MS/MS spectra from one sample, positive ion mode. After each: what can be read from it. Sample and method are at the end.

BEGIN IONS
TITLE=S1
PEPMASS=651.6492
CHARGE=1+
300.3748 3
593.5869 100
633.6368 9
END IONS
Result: Reads as inorganic or metal-containing ion. A better scan would help confirm this. RT = 23.8 min

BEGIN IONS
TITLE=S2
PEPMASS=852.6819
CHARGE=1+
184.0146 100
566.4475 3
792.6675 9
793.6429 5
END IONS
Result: Ion formula probably C50H95NO7P+. A better scan would help confirm this. RT = 23.8 min

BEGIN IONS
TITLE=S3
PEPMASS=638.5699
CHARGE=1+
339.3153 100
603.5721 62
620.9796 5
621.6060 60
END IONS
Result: Ion formula probably C39H76NO5+. A better scan would help confirm this. Some main peaks are unassigned, so the spectrum may be mixed. RT = 23.2 min

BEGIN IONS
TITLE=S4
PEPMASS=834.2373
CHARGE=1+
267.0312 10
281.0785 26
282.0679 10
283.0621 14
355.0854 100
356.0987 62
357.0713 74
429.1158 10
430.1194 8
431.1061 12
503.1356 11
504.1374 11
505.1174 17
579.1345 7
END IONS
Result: Reads as siloxane background ion. A better scan would help confirm this. RT = 23.4 min

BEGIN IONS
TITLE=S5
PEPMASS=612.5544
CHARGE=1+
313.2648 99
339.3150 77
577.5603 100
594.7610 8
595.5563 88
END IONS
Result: Ion formula probably C37H74NO5+. A better scan would help confirm this. RT = 23.1 min

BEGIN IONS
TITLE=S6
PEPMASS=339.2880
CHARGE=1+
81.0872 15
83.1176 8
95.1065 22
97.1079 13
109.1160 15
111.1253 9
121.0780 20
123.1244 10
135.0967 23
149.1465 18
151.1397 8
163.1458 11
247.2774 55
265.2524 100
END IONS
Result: Ion formula probably C21H39O3+. Some main peaks are unassigned, so the spectrum may be mixed. RT = 23.1 min

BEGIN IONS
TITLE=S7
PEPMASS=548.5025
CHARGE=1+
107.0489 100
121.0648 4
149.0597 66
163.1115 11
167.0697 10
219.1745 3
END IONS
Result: [M+NH4]+ of C35H62O3; probably Irganox 1076, CCCCCCCCCCCCCCCCCCOC(=O)CCc1cc(C(C)(C)C)c(O)c(C(C)(C)C)c1 or a near isomer. Class: Fatty Acyls. RT = 23.2 min.
Ranked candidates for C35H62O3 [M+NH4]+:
  Irganox 1076, CCCCCCCCCCCCCCCCCCOC(=O)CCc1cc(C(C)(C)C)c(O)c(C(C)(C)C)c1, p=81%
  none of these, p=19%
Fragment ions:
  107.0489 C7H7O+
  149.0597 C9H9O2+
  163.1115 C11H15O+
  167.0697 C9H11O3+

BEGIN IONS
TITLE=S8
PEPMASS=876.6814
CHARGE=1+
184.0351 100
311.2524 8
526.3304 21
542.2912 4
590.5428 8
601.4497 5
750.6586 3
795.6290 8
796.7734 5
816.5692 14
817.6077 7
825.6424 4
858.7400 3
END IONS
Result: Ion formula probably C52H95NO7P+. A better scan would help confirm this. RT = 23.6 min

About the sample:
Organism: Homo sapiens
Run details: extract: modified Folch chloroform/methanol; method: LC-MS positive mode, Orbitrap Velos, CSH column; material: plasma
Data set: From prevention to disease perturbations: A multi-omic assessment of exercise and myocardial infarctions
